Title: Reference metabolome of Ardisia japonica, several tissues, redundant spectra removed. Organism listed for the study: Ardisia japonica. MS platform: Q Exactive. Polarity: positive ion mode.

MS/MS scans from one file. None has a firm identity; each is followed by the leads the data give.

MsmsSpectrum(spectrumId="F1", pepmass=492.4050, energy=27.5, mz_array=[167.0702, 429.3373, 69.0707, 83.0861, 55.0551, 151.0753, 97.1016, 95.0860, 81.0705, 107.0861, 67.0550, 57.0707, 109.1016, 71.0863, 119.0861, 79.0552, 165.0914, 121.1015], intensity_array=[100, 67, 50, 32, 26, 21, 21, 21, 21, 16, 16, 15, 14, 13, 12, 10, 10, 9], annotation=["C9H11O3+", "C28H45O3+ (C2H9NO lost)", "C5H9+", "C6H11+", "C4H7+", "C9H11O2+", "C7H13+", "C7H11+", "C6H9+", "C8H11+", "C5H7+", "C4H9+", "C8H13+", "C5H11+", "C9H11+", "C6H7+", "C10H13O2+", "C9H13+"])
Interpretation: Likely formula C30H50O4 ([M+NH4]+, ion C30H54NO4+). Estimated probability 0.74.

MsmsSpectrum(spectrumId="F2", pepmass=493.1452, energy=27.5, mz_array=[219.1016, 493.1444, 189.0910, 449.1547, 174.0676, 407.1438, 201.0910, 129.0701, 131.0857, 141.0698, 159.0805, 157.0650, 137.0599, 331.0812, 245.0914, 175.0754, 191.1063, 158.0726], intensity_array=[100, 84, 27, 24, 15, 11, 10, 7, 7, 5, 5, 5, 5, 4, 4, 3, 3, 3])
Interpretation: Precursor loses CO2 to 449.1547. Formula candidates: C22H25N2O11+, score 0.75. The first would be C22H24N2O11 as [M+H]+. Under C22H25N2O11+: peaks explained: 449.1547 C21H25N2O9+, 407.1438 C19H23N2O8+, 331.0812 C17H15O7+, 219.1016 C13H15O3+, 201.0910 C13H13O2+, 189.0910 C12H13O2+, 159.0805 C11H11O+, 157.0650 C11H9O+, 141.0698 C11H9+, 137.0599 C8H9O2+, 131.0857 C10H11+, 129.0701 C10H9+.

MsmsSpectrum(spectrumId="F3", pepmass=493.1553, energy=27.5, mz_array=[331.0810, 315.0499, 289.0703, 287.0550, 259.0603, 247.0603, 301.0702, 325.0974, 277.0704, 313.0688, 242.0578, 343.0800, 205.0495, 270.0525, 391.1017, 223.0594, 235.0606, 332.0854], intensity_array=[100, 12, 8, 7, 7, 7, 7, 6, 5, 5, 5, 5, 5, 4, 4, 4, 4, 4], annotation=["C17H15O7+ (C3H14O7 lost)", "", "", "", "C14H11O5+", "C13H11O5+", "", "", "", "", "", "", "C11H9O4+", "", "C19H19O9+ (CH10O5 lost)", "C11H11O5+", "C12H11O5+", ""])
Interpretation: Likely formula C20H28O14 ([M+H]+, ion C20H29O14+). Estimated probability 0.83.
Candidates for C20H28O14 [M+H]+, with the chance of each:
CC(=O)c1c(O)c(C2OC(CO)C(O)C(O)C2O)c(O)c(C2OC(CO)C(O)C(O)C2O)c1O 0.20
other 0.80

MsmsSpectrum(spectrumId="F4", pepmass=493.1683, energy=27.5, mz_array=[493.1678, 449.1781, 289.0532, 205.1223, 287.0378, 190.0988, 176.0833, 407.1657, 174.1039, 245.0634, 175.0752, 161.0598, 245.1157, 177.0914, 271.0426, 121.0289, 121.0652, 137.0598], intensity_array=[100, 22, 18, 14, 6, 4, 3, 3, 3, 3, 2, 2, 2, 2, 2, 1, 1, 1], annotation=["precursor", "C21H30NaO9+ (CO2 lost)", "C9H14NaO9+", "C13H17O2+", "C9H12NaO9+", "C12H14O2+•", "C11H12O2+•", "", "C12H14O+•", "C8H14NaO7+", "C11H11O2+", "C10H9O2+", "C13H18NaO3+", "C11H13O2+", "C9H12NaO8+", "C7H5O2+", "C8H9O+", "C8H9O2+"])
Interpretation: Tentative composition C22H30NaO11+. Estimated probability 0.83.

MsmsSpectrum(spectrumId="F5", pepmass=493.2072, energy=27.5, mz_array=[219.1016, 189.0910, 174.0676, 449.1552, 201.0911, 131.0857, 159.0804, 129.0701, 141.0697, 157.0650, 407.1445, 137.0597, 169.0643, 220.1046, 175.0751, 186.0675, 158.0727, 203.1065], intensity_array=[100, 23, 12, 10, 9, 6, 6, 5, 5, 4, 4, 4, 3, 3, 3, 3, 2, 2], annotation=["C13H15O3+", "C12H13O2+", "C11H10O2+•", "", "C13H13O2+", "C10H11+", "C11H11O+", "C10H9+", "C11H9+", "", "", "", "", "", "", "", "", ""])
Interpretation: Tentatively Schizandriside, COc1cc(C2c3cc(O)c(OC)cc3CC(CO)C2COC2OCC(O)C(O)C2O)ccc1O or a related isomer (C25H32O10, [M+H]+). Estimated probability 0.52.

MsmsSpectrum(spectrumId="F6", pepmass=493.3524, energy=27.5, mz_array=[339.2895, 81.0705, 155.0106, 95.0861, 98.9846, 69.0706, 67.0550, 109.1015, 93.0705, 55.0551, 107.0861, 177.0911, 457.3346, 83.0863, 79.0549, 281.1752, 139.0755, 135.1170], intensity_array=[100, 68, 64, 61, 56, 48, 41, 39, 36, 34, 32, 31, 28, 26, 24, 22, 21, 20], annotation=["C21H39O3+ (C8H10O3 lost)", "C6H9+", "", "C7H11+", "", "C5H9+", "C5H7+", "C8H13+", "C7H9+", "C4H7+", "C8H11+", "C11H13O2+", "", "C6H11+", "C6H7+", "C16H25O4+", "C8H11O2+", "C10H15+"])
Interpretation: Likely formula C29H48O6 ([M+H]+, ion C29H49O6+). Estimated probability 0.75.

MsmsSpectrum(spectrumId="F7", pepmass=494.1480, energy=27.5, mz_array=[137.0598, 162.0676, 147.0440, 207.0652, 161.0597, 332.0842, 119.0494, 91.0548, 219.0651, 179.0703, 323.0908, 343.1169, 151.0754, 133.0648, 150.0676, 355.1172, 331.0802, 105.0702], intensity_array=[100, 46, 34, 33, 32, 28, 27, 27, 25, 24, 20, 20, 13, 12, 12, 12, 12, 11], annotation=["C8H9O2+", "C10H10O2+•", "C9H7O2+", "C11H11O4+", "C10H9O2+", "", "C8H7O+", "C7H7+", "C12H11O4+", "C10H11O3+", "C19H15O5+ (C4H13NO4S lost)", "C19H19O6+ (C4H9NO3S lost)", "C9H11O2+", "C9H9O+", "C9H10O2+•", "C20H19O6+ (C3H9NO3S lost)", "", "C8H9+"])
Interpretation: Tentative composition C23H28NO9S+. Estimated probability 0.78.

MsmsSpectrum(spectrumId="F8", pepmass=494.1868, energy=27.5, mz_array=[85.0290, 71.0499, 129.0547, 147.0652, 169.0496, 137.0233, 57.0343, 83.0497, 75.0447, 127.0390, 164.0919, 111.0442, 97.0288, 332.0848, 146.0816, 69.0343, 73.0291, 207.0652], intensity_array=[100, 74, 52, 26, 24, 20, 10, 8, 5, 5, 4, 4, 3, 3, 3, 2, 2, 2], annotation=["C4H5O2+", "C4H7O+", "C6H9O3+", "C6H11O4+", "C8H9O4+", "C7H5O3+", "C3H5O+", "C5H7O+", "C3H7O2+", "C6H7O3+", "C6H14NO4+", "", "", "", "", "", "", ""])
Interpretation: Tentatively COc1cc(C(=O)O)ccc1OC1OC(CO)C(O)C(O)C1OC1OC(C)C(O)C(O)C1O or a related isomer (C20H28O13, [M+NH4]+). Likely class: Tannins. Estimated probability 0.52.

MsmsSpectrum(spectrumId="F9", pepmass=494.2599, energy=27.5, mz_array=[333.0602, 193.1588, 181.0496, 175.1483, 169.0859, 227.1276, 85.0290, 119.0858, 318.0371, 107.0860, 133.1012, 105.0186, 301.1641, 95.0860, 127.0392, 135.1170, 121.1014, 93.0705], intensity_array=[100, 67, 66, 58, 54, 52, 49, 44, 42, 33, 33, 33, 32, 28, 26, 26, 26, 23], annotation=["", "C13H21O+", "C9H9O4+", "C13H19+", "C9H13O3+", "C12H19O4+", "C4H5O2+", "C9H11+", "", "C8H11+", "C10H13+", "C3H5O4+", "C15H25O6+ (C7H15NO5 lost)", "C7H11+", "C6H7O3+", "C10H15+", "C9H13+", "C7H9+"])
Interpretation: Tentative composition C22H40NO11+. Estimated probability 0.63.

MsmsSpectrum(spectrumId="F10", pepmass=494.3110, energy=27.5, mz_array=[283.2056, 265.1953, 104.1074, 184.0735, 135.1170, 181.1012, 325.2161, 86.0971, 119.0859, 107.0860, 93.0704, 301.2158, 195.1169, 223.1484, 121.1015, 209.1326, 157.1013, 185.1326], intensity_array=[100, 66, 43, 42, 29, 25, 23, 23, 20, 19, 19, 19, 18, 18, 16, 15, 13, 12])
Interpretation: Formula candidates: C27H44NO7+, score 0.77. Under C27H44NO7+: assigned ions: 301.2158 C20H29O2+, 283.2056 C20H27O+, 265.1953 C20H25+, 223.1484 C17H19+, 209.1326 C16H17+, 195.1169 C15H15+, 185.1326 C14H17+, 181.1012 C14H13+, 157.1013 C12H13+, 135.1170 C10H15+, 121.1015 C9H13+, 119.0859 C9H11+, 107.0860 C8H11+, 104.1074 C5H14NO+, 93.0704 C7H9+, 86.0971 C5H12N+.

MsmsSpectrum(spectrumId="F11", pepmass=494.3481, energy=27.5, mz_array=[477.3212, 151.0753, 154.0622, 283.2633, 169.0864, 445.2929, 137.0596, 143.0699, 181.0860, 139.0750, 167.0710, 138.0674, 153.0547, 95.0861, 139.0397, 79.0549, 166.0625, 385.2700], intensity_array=[100, 73, 42, 23, 19, 19, 19, 15, 14, 12, 12, 12, 11, 11, 11, 9, 9, 9], annotation=["C28H45O6+ (NH3 lost)", "C9H11O2+", "C8H10O3+•", "C18H35O2+", "C9H13O3+", "", "C8H9O2+", "C7H11O3+", "C10H13O3+", "C8H11O2+", "C9H11O3+", "C8H10O2+•", "C8H9O3+", "C7H11+", "C7H7O3+", "C6H7+", "", ""])
Interpretation: Tentative composition C28H48NO6+. Estimated probability 0.80.

MsmsSpectrum(spectrumId="F12", pepmass=495.1137, energy=27.5, mz_array=[333.0603, 181.0495, 318.0369, 169.0860, 227.1278, 85.0290, 301.1642, 167.0339, 107.0860, 219.0290, 163.1117, 69.0342, 69.0707, 153.0182, 233.0438, 97.0291, 121.1013, 93.0707], intensity_array=[100, 48, 39, 25, 23, 14, 13, 11, 9, 7, 7, 5, 5, 5, 5, 5, 5, 5], annotation=["C16H13O8+ (C6H10O5 lost)", "C9H9O4+", "C15H10O8+•", "C9H13O3+", "", "C4H5O2+", "", "C8H7O4+", "C8H11+", "C11H7O5+", "C11H15O+", "C4H5O+", "C5H9+", "C7H5O4+", "C12H9O5+", "C5H5O2+", "C9H13+", "C7H9+"])
Interpretation: [M+H]+ of C22H22O13; probably methoxy-myricetin-3-O-hexoside, COc1c(O)cc(-c2oc3cc(O)cc(O)c3c(=O)c2OC2OC(CO)C(O)C(O)C2O)cc1O or a near isomer. Estimated probability 0.82.
Candidates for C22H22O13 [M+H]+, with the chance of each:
methoxy-myricetin-3-O-hexoside, COc1c(O)cc(-c2oc3cc(O)cc(O)c3c(=O)c2OC2OC(CO)C(O)C(O)C2O)cc1O 0.07
Laricitrin 3-O-glucoside, COc1cc(-c2oc3cc(O)cc(O)c3c(=O)c2OC2OC(CO)C(O)C(O)C2O)cc(O)c1O 0.04
other 0.89

MsmsSpectrum(spectrumId="F13", pepmass=495.1841, energy=27.5, mz_array=[495.1841, 451.1944, 167.0341, 409.1830, 263.0559, 220.1046, 221.1069, 219.1017, 195.0291, 289.0529, 333.0608, 181.0496, 205.0494, 233.0450, 191.0341, 247.1312, 251.0554, 85.0291], intensity_array=[100, 32, 24, 6, 5, 5, 5, 4, 4, 4, 3, 3, 3, 3, 2, 2, 2, 2], annotation=["precursor", "C21H32NaO9+ (CO2 lost)", "C8H7O4+", "C19H30NaO8+ (C3H2O3 lost)", "C13H11O6+", "", "", "C13H15O3+", "C9H7O5+", "C9H14NaO9+", "", "C9H9O4+", "C11H9O4+", "C12H9O5+", "C10H7O4+", "C13H20NaO3+", "C12H11O6+", "C4H5O2+"])
Interpretation: Tentative composition C22H32NaO11+. Estimated probability 0.83.

MsmsSpectrum(spectrumId="F14", pepmass=495.2073, energy=27.5, mz_array=[169.0860, 227.1277, 333.0602, 301.1644, 181.0495, 107.0859, 163.1118, 318.0367, 93.0704, 283.1541, 121.1014, 95.0861, 85.0290, 181.1222, 69.0706, 167.1068, 209.1172, 55.0186], intensity_array=[100, 92, 60, 58, 49, 40, 30, 21, 20, 18, 15, 15, 15, 14, 14, 14, 14, 14], annotation=["C9H13O3+", "C12H19O4+", "", "C15H25O6+ (C6H10O7 lost)", "C9H9O4+", "C8H11+", "C11H15O+", "", "C7H9+", "C15H23O5+", "C9H13+", "C7H11+", "C4H5O2+", "C11H17O2+", "C5H9+", "C10H15O2+", "C12H17O3+", "C3H3O+"])
Interpretation: Tentative composition C21H35O13+. Estimated probability 0.84.

MsmsSpectrum(spectrumId="F15", pepmass=495.2721, energy=27.5, mz_array=[495.2713, 167.0706, 139.0756, 151.0753, 89.0603, 139.0392, 177.0910, 480.2446, 67.0550, 81.0702, 131.0858, 137.0604, 175.0388, 179.0709], intensity_array=[100, 2, 1, 1, 1, 1, 1, 1, 1, 1, 1, 1, 1, 1], annotation=["precursor", "C9H11O3+", "C8H11O2+", "C9H11O2+", "", "C7H7O3+", "C11H13O2+", "", "C5H7+", "C6H9+", "C10H11+", "C8H9O2+", "C10H7O3+", "C10H11O3+"])
Interpretation: Tentative composition C28H40NaO6+. Estimated probability 0.60.

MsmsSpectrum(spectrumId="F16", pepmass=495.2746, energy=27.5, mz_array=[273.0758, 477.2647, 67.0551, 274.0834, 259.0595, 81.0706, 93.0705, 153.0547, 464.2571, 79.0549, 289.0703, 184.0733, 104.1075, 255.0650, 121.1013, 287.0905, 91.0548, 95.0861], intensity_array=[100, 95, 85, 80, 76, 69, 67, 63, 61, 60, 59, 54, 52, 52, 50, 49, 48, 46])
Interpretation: Precursor loses H2O to 477.2647. Low-mass fragments fit 153.0547 C8H9O3+, 121.1013 C9H13+, 104.1075 C5H14NO+, 95.0861 C7H11+, 91.0548 C7H7+.

MsmsSpectrum(spectrumId="F17", pepmass=495.3108, energy=27.5, mz_array=[167.0703, 177.0910, 139.0754, 137.0598, 191.1066, 163.0754, 495.3106, 217.1221, 151.0753, 203.1066, 175.0755, 81.0706, 189.0910, 79.0551, 121.0651, 67.0550, 91.0548, 83.0133], intensity_array=[100, 92, 75, 74, 46, 40, 34, 26, 24, 23, 18, 12, 11, 10, 10, 9, 9, 9], annotation=["C9H11O3+", "C11H13O2+", "C8H11O2+", "C8H9O2+", "C12H15O2+", "C10H11O2+", "precursor", "C14H17O2+", "C9H11O2+", "C13H15O2+", "C11H11O2+", "C6H9+", "C12H13O2+", "C6H7+", "C8H9O+", "C5H7+", "C7H7+", "C4H3O2+"])
Interpretation: Tentative composition C31H43O5+. Estimated probability 0.81.

MsmsSpectrum(spectrumId="F18", pepmass=496.1815, energy=27.5, mz_array=[121.0286, 287.0912, 85.0290, 161.0597, 181.0495, 180.0878, 97.0289, 115.0392, 223.0597, 203.0703, 139.0391, 133.0498, 69.0343, 151.0389, 149.1325, 221.0811, 103.0394, 167.1432], intensity_array=[100, 25, 19, 11, 10, 10, 9, 9, 9, 8, 8, 7, 7, 7, 6, 6, 5, 5], annotation=["C7H5O2+", "C16H15O5+", "C4H5O2+", "C10H9O2+", "C9H9O4+", "", "C5H5O2+", "C5H7O3+", "C11H11O5+", "C12H11O3+", "C7H7O3+", "C5H9O4+", "C4H5O+", "C8H7O3+", "C11H17+", "C12H13O4+", "C4H7O3+", "C11H19O+"])
Interpretation: Likely formula C23H26O11 ([M+NH4]+, ion C23H30NO11+). Estimated probability 0.82.

MsmsSpectrum(spectrumId="F19", pepmass=496.2754, energy=27.5, mz_array=[137.1326, 81.0706, 85.0290, 145.0496, 127.0391, 163.0603, 97.0289, 167.0339, 69.0343, 95.0862, 109.0288, 79.0551, 325.1134, 61.0294, 317.1968, 67.0551, 81.0342, 91.0399], intensity_array=[100, 91, 51, 25, 14, 13, 12, 12, 9, 9, 5, 5, 5, 4, 4, 3, 3, 2], annotation=["C10H17+", "C6H9+", "C4H5O2+", "C6H9O4+", "C6H7O3+", "C6H11O5+", "C5H5O2+", "C8H7O4+", "C4H5O+", "C7H11+", "C6H5O2+", "C6H7+", "C12H21O10+ (C10H21NO lost)", "", "", "", "", ""])
Interpretation: Tentatively Jasminoside N, CC(C)=CCCC(C)=CCOC1OC(COC2OC(CO)C(O)C(O)C2O)C(O)C(O)C1O or a related isomer (C22H38O11, [M+NH4]+). Likely class: Prenol lipids. Estimated probability 0.51.
Candidates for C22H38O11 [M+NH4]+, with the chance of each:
Jasminoside N, CC(C)=CCCC(C)=CCOC1OC(COC2OC(CO)C(O)C(O)C2O)C(O)C(O)C1O 0.12
C=CC(C)(CCC=C(C)C)OC1OC(CO)C(OC2OC(CO)C(O)C(O)C2O)C(O)C1O 0.09
CC(C)=CCCC(C)=CCOC1OC(CO)C(OC2OC(CO)C(O)C(O)C2O)C(O)C1O 0.06
C=CC(C)(CCC=C(C)C)OC1OC(COC2OC(CO)C(O)C(O)C2O)C(O)C(O)C1O (in silico) 0.03
other 0.70

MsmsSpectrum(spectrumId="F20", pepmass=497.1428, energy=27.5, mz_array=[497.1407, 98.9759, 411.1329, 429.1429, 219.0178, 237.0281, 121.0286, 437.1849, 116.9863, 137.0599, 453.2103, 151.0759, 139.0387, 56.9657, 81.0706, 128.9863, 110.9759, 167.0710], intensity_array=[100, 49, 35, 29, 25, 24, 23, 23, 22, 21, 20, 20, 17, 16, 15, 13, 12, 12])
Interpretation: Low-mass fragments fit 151.0759 C9H11O2+, 139.0387 C7H7O3+, 137.0599 C8H9O2+.

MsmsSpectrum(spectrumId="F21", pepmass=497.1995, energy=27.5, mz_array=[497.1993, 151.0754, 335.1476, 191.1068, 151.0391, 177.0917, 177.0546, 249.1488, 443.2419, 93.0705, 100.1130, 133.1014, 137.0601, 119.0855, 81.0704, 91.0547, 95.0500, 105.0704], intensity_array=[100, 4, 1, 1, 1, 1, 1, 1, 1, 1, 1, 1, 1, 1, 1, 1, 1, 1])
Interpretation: Precursor loses C6H10O5 to 335.1476. Low-mass fragments fit 151.0754 C9H11O2+, 137.0601 C8H9O2+, 133.1014 C10H13+, 119.0855 C9H11+, 105.0704 C8H9+, 91.0547 C7H7+, 81.0704 C6H9+.

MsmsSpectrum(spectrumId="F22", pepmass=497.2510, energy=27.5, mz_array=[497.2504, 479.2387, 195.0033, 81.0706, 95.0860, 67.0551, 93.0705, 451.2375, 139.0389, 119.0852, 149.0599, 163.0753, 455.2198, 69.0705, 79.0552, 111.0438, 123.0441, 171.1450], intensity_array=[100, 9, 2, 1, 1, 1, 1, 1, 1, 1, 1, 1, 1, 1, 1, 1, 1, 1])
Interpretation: Likely formula C27H38O7 ([M+Na]+, ion C27H38NaO7+).

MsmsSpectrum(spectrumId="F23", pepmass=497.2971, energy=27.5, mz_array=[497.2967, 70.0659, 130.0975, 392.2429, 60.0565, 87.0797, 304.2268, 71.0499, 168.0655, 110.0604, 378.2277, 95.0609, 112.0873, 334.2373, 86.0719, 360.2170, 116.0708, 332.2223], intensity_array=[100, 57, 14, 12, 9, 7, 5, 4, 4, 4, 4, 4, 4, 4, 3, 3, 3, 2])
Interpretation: Low-mass fragments fit 168.0655 C8H10NO3+, 130.0975 C5H12N3O+, 112.0873 C5H10N3+, 110.0604 C6H8NO+, 95.0609 C5H7N2+.

MsmsSpectrum(spectrumId="F24", pepmass=497.3602, energy=27.5, mz_array=[497.3599, 153.0545, 137.0602, 317.0383], intensity_array=[100, 1, 1, 1], annotation=["precursor", "C8H9O3+", "C8H9O2+", ""])
Interpretation: Tentative composition C30H50NaO4+. Estimated probability 0.52.

MsmsSpectrum(spectrumId="F25", pepmass=498.1245, energy=27.5, mz_array=[153.0183, 263.0551, 251.0550, 233.0446, 191.0340, 195.0291, 205.0495, 197.0444, 311.0765, 293.0653, 247.0597, 275.0551, 209.0446, 219.0651, 175.0390, 281.0654, 193.0497, 143.0341], intensity_array=[100, 34, 17, 17, 15, 11, 10, 9, 9, 9, 8, 8, 7, 6, 6, 6, 6, 6], annotation=["C7H5O4+", "C13H11O6+", "C12H11O6+", "C12H9O5+", "C10H7O4+", "C9H7O5+", "C11H9O4+", "C9H9O5+", "C14H15O8+ (C7H9NO5 lost)", "C14H13O7+", "C13H11O5+", "C14H11O6+", "C10H9O5+", "C12H11O4+", "C10H7O3+", "C13H13O7+", "C10H9O4+", "C6H7O4+"])
Interpretation: Likely formula C21H20O13 ([M+NH4]+, ion C21H24NO13+). Estimated probability 0.96.
Candidates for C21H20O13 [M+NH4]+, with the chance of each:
4-o-Galloylbergenin, COc1c(O)cc2c(c1O)C1OC(CO)C(O)C(OC(=O)c3cc(O)c(O)c(O)c3)C1OC2=O 0.30
11-o-Galloylbergenin, COc1c(O)cc2c(c1O)C1OC(COC(=O)c3cc(O)c(O)c(O)c3)C(O)C(O)C1OC2=O 0.04
other 0.66
